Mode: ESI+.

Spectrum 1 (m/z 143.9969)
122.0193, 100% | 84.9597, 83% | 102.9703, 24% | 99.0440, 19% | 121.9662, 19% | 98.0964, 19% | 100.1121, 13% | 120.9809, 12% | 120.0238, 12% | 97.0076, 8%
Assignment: Reads as inorganic or metal-containing ion. This scan alone may not settle the call. Confidence 0.78. RT 537 s.

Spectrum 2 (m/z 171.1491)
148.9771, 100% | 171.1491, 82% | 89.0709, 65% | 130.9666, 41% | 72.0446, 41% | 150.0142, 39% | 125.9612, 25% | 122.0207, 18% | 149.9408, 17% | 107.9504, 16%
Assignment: Ion formula probably C9H19N2O+. Much of the strong signal is not assigned to this ion. RT 538 s.

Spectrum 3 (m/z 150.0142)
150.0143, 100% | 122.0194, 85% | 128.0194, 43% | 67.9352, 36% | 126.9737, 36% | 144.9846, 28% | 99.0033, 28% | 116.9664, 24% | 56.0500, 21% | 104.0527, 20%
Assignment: Reads as inorganic or metal-containing ion. This scan alone may not settle the call. Confidence 0.78. RT 534 s.

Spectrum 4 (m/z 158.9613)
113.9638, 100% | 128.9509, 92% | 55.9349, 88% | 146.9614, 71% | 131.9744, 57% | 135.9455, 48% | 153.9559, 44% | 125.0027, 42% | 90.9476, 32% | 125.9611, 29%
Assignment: Reads as inorganic or metal-containing ion. Confidence 0.80. RT 538 s.

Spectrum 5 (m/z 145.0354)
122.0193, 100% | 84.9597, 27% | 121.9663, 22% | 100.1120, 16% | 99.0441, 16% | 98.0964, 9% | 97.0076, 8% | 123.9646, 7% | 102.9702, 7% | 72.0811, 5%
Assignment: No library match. Formula: undetermined. RT 539 s.

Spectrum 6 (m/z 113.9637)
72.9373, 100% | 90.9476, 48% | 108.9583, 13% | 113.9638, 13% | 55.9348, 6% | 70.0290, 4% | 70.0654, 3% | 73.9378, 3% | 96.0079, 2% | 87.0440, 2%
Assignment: Reads as iron adduct ion (FeC2H4NO+). Confidence 0.97. RT 532 s.

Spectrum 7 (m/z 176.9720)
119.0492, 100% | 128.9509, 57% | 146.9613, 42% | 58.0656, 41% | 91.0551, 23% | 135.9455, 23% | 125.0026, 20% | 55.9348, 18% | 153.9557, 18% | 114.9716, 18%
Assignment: Reads as inorganic or metal-containing ion. Confidence 0.80. RT 537 s.

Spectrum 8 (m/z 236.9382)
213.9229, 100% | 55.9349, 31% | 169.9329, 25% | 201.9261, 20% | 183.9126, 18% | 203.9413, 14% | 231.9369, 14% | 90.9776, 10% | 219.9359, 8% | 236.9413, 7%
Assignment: Reads as inorganic or metal-containing ion. Confidence 0.80. RT 539 s.

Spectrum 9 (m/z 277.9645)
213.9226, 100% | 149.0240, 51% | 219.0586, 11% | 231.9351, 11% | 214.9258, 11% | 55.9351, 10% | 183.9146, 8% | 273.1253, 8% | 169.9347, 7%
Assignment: Reads as inorganic or metal-containing ion. Confidence 0.80. RT 535 s.

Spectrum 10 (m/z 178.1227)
178.1227, 100% [C11H16NO+ (precursor)] | 119.0493, 47% [C8H7O+ loss of C3H9N] | 58.0656, 20% [C3H8N+] | 155.9747, 14% | 91.0542, 11% [C7H7+ loss of C4H9NO] | 174.9848, 9% | 172.9525, 7% | 120.0526, 5% | 88.0216, 5% | 131.9760, 4%
Assignment: Ion formula C11H16NO+; adduct and structure open. This scan alone may not settle the call. Confidence 0.97. RT 536 s.
Chance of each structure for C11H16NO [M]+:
(2-formylphenyl)methyl-trimethylazanium, C[N+](C)(C)Cc1ccccc1C=O (0.09)
(3-formylphenyl)methyl-trimethylazanium, C[N+](C)(C)Cc1cccc(C=O)c1 (0.08)
trimethyl(phenacyl)azanium, C[N+](C)(C)CC(=O)c1ccccc1 (0.06)
none of these (0.77)

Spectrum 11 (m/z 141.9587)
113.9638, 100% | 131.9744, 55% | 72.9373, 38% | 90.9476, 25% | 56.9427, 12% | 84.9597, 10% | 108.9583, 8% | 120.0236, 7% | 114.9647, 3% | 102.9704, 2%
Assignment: Reads as inorganic or metal-containing ion. Confidence 0.80. RT 533 s.

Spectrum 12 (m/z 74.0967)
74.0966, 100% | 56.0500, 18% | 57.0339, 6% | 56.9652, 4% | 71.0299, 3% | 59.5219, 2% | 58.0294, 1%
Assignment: Ion formula probably C4H12N+. This scan alone may not settle the call. RT 538 s.

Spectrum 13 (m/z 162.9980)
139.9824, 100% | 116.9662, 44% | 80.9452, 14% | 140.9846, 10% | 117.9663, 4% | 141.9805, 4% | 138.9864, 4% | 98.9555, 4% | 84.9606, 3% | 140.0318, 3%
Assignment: Reads as inorganic or metal-containing ion. Confidence 0.80. RT 532 s.

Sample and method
Source: Mus musculus
Instrument: Q-Exactive
Study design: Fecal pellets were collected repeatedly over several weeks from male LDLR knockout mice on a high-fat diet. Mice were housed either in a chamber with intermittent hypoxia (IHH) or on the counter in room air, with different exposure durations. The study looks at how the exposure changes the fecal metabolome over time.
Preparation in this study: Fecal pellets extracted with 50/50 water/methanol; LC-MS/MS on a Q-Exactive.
Treatment: room air control
Extract: 50/50 water/methanol
Material: feces
Medium: high-fat diet
Latitude and longitude as deposited: 32.84 N, 117.26 W
Setting: On counter
Dose: 8 weeks
Cage: 3
Time: collection 3
Genotype: LDLR knockout
Title: Mouse Fecal Metabolites
